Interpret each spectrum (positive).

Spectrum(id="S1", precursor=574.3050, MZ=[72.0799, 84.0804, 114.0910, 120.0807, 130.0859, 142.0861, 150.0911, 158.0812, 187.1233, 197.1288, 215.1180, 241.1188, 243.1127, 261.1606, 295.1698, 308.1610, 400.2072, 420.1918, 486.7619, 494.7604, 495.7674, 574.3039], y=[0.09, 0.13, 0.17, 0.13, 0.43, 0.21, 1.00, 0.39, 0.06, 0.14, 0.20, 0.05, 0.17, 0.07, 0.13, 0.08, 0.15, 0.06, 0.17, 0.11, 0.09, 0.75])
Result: Small ions: 158.0812 C7H12NO3+, 150.0911 C9H12NO+, 142.0861 C7H12NO2+, 120.0807 C8H10N+, 84.0804 C5H10N+, 72.0799 C4H10N+. Retention time: 10.0 min.

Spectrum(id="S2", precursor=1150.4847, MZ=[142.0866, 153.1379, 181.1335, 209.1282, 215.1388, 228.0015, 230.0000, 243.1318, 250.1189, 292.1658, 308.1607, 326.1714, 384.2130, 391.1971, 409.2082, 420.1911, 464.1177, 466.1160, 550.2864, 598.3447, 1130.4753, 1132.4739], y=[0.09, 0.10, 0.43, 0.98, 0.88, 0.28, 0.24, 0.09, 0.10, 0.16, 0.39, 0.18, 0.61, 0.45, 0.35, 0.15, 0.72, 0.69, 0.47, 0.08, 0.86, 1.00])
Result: Losses from the precursor: H2O to 1132.4739, HF to 1130.4753. Small ions: 153.1379 C9H17N2+, 142.0866 C7H12NO2+. Retention time: 10.0 min.

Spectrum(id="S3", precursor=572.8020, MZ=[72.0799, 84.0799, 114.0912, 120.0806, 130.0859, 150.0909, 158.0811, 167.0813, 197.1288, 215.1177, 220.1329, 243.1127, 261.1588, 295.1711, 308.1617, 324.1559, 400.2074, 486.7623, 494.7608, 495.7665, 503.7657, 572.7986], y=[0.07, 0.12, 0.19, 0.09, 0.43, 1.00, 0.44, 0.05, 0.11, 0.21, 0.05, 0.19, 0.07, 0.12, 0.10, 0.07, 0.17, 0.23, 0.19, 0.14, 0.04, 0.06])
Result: Small ions: 158.0811 C7H12NO3+, 120.0806 C8H10N+, 114.0912 C6H12NO+, 84.0799 C5H10N+, 72.0799 C4H10N+. Retention time: 10.0 min.

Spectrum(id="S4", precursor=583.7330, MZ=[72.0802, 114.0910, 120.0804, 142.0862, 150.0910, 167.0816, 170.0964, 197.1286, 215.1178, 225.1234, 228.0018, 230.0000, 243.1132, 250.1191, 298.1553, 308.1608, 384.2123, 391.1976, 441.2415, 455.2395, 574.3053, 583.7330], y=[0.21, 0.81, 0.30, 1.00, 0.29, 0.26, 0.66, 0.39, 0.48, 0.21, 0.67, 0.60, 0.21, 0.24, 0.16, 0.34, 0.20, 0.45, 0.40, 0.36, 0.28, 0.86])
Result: Small ions: 170.0964 C12H12N+, 150.0910 C9H12NO+, 142.0862 C7H12NO2+, 120.0804 C8H10N+, 72.0802 C4H10N+. Commonly read as 120.0804 (phenylalanine immonium), though other structures fit. Retention time: 10.1 min.

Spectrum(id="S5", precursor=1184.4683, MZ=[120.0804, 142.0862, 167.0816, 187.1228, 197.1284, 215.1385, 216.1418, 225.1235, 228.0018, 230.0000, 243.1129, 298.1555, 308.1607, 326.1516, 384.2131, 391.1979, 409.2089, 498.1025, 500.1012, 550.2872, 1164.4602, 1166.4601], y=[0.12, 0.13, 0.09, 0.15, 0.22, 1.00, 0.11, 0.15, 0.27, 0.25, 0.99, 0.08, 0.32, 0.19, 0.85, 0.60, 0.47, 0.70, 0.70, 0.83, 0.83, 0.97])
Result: Losses from the precursor: H2O to 1166.4601, HF to 1164.4602. Small ions: 142.0862 C7H12NO2+, 120.0804 C8H10N+. Retention time: 10.1 min.

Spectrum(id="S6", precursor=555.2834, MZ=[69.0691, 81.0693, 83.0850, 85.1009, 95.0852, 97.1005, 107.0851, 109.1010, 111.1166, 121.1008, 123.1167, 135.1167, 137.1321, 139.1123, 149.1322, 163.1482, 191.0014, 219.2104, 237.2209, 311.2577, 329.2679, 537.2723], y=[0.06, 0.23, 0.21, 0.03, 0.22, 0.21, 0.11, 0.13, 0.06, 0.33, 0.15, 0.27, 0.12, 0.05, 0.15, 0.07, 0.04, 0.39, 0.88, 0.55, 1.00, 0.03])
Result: Ion C25H47O11S+, likely [M+H]+ of C25H46O11S; structure open. Likely class: Glycerolipids. Retention time: 10.1 min.
Fragment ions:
69.0691: C5H9+
81.0693: C6H9+
83.0850: C6H11+
95.0852: C7H11+
97.1005: C7H13+
107.0851: C8H11+
109.1010: C8H13+
111.1166: C8H15+
121.1008: C9H13+
123.1167: C9H15+
135.1167: C10H15+
137.1321: C10H17+
139.1123: C9H15O+
149.1322: C11H17+
163.1482: C12H19+
219.2104: C16H27+
237.2209: C16H29O+
311.2577: C19H35O3+
329.2679: C19H37O4+

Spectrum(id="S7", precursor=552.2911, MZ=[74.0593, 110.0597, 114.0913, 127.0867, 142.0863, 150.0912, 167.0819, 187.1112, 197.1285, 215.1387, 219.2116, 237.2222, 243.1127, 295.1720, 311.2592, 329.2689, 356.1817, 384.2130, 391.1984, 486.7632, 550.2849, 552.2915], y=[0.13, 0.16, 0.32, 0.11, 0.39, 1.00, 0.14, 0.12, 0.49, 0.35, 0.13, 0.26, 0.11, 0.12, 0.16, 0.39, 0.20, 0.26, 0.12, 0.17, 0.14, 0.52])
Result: Small ions: 150.0912 C9H12NO+, 142.0863 C7H12NO2+, 127.0867 C6H11N2O+, 114.0913 C6H12NO+, 74.0593 C3H8NO+. Retention time: 10.2 min.

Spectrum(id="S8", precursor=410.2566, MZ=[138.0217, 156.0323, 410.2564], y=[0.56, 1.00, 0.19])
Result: Ion C19H40NO6S+, likely [M+H]+ of C19H39NO6S; structure open. Retention time: 10.2 min.
Fragment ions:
138.0217: C3H8NO3S+
156.0323: C3H10NO4S+
410.2564: C19H40NO6S+ precursor

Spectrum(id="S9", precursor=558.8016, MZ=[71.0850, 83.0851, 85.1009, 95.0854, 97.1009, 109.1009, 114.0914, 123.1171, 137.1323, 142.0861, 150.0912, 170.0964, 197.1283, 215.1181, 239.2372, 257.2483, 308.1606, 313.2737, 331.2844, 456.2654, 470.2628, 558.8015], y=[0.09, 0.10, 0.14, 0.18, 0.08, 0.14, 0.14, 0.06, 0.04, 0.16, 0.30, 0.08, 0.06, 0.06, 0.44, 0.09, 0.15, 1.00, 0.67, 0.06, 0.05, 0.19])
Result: Small ions: 170.0964 C12H12N+, 150.0912 C9H12NO+, 142.0861 C7H12NO2+, 123.1171 C9H15+, 114.0914 C6H12NO+, 109.1009 C8H13+, 97.1009 C7H13+, 95.0854 C7H11+, 85.1009 C6H13+, 83.0851 C6H11+, 71.0850 C5H11+. Retention time: 10.3 min.

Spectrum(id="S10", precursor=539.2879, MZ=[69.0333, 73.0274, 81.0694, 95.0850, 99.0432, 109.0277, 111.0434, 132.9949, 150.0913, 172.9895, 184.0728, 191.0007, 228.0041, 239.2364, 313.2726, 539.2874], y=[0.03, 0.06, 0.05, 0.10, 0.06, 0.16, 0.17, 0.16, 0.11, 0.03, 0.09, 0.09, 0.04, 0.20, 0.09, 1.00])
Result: Small ions: 150.0913 C9H12NO+, 95.0850 C7H11+, 81.0694 C6H9+, 73.0274 C3H5O2+. Retention time: 10.3 min.

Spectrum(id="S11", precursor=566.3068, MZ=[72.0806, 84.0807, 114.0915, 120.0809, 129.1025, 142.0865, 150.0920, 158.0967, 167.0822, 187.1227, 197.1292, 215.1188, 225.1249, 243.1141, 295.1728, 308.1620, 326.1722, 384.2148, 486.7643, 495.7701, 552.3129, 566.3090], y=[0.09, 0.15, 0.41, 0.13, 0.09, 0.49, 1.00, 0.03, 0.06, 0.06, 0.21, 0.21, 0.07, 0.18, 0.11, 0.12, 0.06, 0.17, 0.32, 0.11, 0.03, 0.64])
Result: Small ions: 142.0865 C7H12NO2+, 129.1025 C6H13N2O+, 120.0809 C8H10N+, 114.0915 C6H12NO+, 84.0807 C5H10N+, 72.0806 C4H10N+. Retention time: 10.4 min.

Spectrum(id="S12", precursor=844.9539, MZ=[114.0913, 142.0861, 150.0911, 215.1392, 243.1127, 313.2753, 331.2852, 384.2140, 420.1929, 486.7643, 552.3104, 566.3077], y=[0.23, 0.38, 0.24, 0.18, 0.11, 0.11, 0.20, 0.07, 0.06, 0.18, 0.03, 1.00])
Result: Small ions: 150.0911 C9H12NO+, 142.0861 C7H12NO2+, 114.0913 C6H12NO+. Retention time: 10.5 min.

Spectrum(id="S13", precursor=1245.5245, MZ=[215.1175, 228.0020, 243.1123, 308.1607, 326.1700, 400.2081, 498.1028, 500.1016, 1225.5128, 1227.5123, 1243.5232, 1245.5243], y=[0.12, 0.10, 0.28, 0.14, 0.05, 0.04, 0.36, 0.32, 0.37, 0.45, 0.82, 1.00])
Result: Losses from the precursor: H2O to 1227.5123, HF to 1225.5128. Retention time: 10.6 min.

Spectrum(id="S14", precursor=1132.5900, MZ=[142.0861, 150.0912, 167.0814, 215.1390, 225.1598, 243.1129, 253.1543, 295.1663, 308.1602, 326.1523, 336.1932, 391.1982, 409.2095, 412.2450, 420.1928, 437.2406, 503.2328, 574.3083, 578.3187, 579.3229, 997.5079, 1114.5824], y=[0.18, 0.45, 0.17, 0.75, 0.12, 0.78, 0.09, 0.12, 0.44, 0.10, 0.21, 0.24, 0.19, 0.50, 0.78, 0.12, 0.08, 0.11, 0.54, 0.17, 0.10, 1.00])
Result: Losses from the precursor: H2O to 1114.5824. Small ions: 150.0912 C9H12NO+, 142.0861 C7H12NO2+. Retention time: 10.6 min.

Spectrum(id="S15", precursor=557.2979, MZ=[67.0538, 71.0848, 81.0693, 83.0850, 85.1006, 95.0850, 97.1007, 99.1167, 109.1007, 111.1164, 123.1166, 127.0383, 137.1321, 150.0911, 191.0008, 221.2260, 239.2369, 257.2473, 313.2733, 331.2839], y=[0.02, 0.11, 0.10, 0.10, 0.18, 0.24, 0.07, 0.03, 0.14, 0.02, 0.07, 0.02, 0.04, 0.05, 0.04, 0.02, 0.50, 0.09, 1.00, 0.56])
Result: Probably SQMG 16:0, C25H48O11S, as [M+H]+. Retention time: 10.6 min.
Fragment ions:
71.0848: C5H11+
81.0693: C6H9+
83.0850: C6H11+
85.1006: C6H13+
95.0850: C7H11+
97.1007: C7H13+
109.1007: C8H13+
123.1166: C9H15+
239.2369: C16H31O+
257.2473: C16H33O2+
313.2733: C19H37O3+
331.2839: C19H39O4+

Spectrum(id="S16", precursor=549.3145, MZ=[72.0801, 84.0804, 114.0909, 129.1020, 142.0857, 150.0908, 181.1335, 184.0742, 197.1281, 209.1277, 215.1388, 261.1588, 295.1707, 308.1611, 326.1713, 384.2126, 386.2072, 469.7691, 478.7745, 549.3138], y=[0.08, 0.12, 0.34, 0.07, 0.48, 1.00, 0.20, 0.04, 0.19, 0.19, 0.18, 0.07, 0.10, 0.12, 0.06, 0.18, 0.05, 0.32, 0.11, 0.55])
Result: Small ions: 129.1020 C6H13N2O+, 84.0804 C5H10N+, 72.0801 C4H10N+. Retention time: 10.7 min.

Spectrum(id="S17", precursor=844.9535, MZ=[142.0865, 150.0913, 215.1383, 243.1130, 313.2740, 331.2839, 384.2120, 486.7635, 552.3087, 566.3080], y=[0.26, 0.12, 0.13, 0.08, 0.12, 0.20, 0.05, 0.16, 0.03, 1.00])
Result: Small ions: 150.0913 C9H12NO+, 142.0865 C7H12NO2+. Retention time: 10.8 min.

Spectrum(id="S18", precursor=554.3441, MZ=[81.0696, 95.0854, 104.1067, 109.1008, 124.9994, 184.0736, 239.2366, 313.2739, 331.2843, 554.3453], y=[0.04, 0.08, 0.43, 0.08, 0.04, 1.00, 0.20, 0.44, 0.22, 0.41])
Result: Tentative composition C26H53NO9P+. Likely class: Glycerophospholipids. Retention time: 10.9 min.
Fragment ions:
81.0696: C6H9+
95.0854: C7H11+
104.1067: C5H14NO+
109.1008: C8H13+
184.0736: C5H15NO4P+
239.2366: C16H31O+
313.2739: C19H37O3+
331.2843: C19H39O4+
554.3453: C26H53NO9P+ precursor

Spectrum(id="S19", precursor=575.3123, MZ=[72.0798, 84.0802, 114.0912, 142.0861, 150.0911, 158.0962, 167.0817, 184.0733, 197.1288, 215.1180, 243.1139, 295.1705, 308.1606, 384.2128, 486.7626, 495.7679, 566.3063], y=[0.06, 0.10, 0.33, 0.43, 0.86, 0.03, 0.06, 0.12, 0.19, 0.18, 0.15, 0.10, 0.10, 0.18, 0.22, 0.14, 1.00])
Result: Small ions: 150.0911 C9H12NO+, 142.0861 C7H12NO2+, 114.0912 C6H12NO+, 84.0802 C5H10N+, 72.0798 C4H10N+. Retention time: 10.9 min.

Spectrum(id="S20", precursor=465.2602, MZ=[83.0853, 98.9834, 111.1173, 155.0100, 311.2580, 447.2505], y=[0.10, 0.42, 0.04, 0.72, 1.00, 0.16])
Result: A weak lead: LPG 16:1, C22H43O9P, [M+H-H2O]+. Retention time: 11.0 min.
Fragment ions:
83.0853: C6H11+
98.9834: H4O4P+
155.0100: C3H8O5P+
311.2580: C19H35O3+
447.2505: C22H40O7P+ (H2O lost)

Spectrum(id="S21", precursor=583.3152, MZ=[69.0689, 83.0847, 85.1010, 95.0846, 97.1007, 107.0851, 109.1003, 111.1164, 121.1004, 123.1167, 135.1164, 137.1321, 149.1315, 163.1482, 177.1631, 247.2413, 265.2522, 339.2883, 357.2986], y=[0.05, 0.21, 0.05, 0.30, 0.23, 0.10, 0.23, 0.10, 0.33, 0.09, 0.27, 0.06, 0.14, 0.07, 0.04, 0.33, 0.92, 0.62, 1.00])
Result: Ion C27H51O11S+, likely [M+H]+ of C27H50O11S; structure open. Likely class: Glycerolipids. Retention time: 11.1 min.
Fragment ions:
69.0689: C5H9+
83.0847: C6H11+
85.1010: C6H13+
95.0846: C7H11+
97.1007: C7H13+
107.0851: C8H11+
109.1003: C8H13+
111.1164: C8H15+
121.1004: C9H13+
123.1167: C9H15+
135.1164: C10H15+
137.1321: C10H17+
149.1315: C11H17+
163.1482: C12H19+
177.1631: C13H21+
247.2413: C18H31+
265.2522: C18H33O+
339.2883: C21H39O3+
357.2986: C21H41O4+

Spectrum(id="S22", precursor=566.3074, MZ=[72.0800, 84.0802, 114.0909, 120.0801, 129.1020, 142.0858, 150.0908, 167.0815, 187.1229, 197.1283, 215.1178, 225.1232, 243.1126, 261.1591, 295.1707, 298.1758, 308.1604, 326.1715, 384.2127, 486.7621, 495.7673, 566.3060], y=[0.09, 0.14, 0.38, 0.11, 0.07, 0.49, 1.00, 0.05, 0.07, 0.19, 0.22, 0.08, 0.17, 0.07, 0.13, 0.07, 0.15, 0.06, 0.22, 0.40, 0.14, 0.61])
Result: Small ions: 129.1020 C6H13N2O+, 120.0801 C8H10N+, 84.0802 C5H10N+, 72.0800 C4H10N+. Retention time: 11.1 min.

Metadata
Species: Dichothrix
Instrument: impact II
Preparation in this study: Organic extracts (MeOH; BuOH and EtOAc fractions of Dichothrix) analyzed by LC-MS/MS on a Bruker impact II.
Sample: extract: butanol
Dataset: Sea Urchin Feeding studies
MassIVE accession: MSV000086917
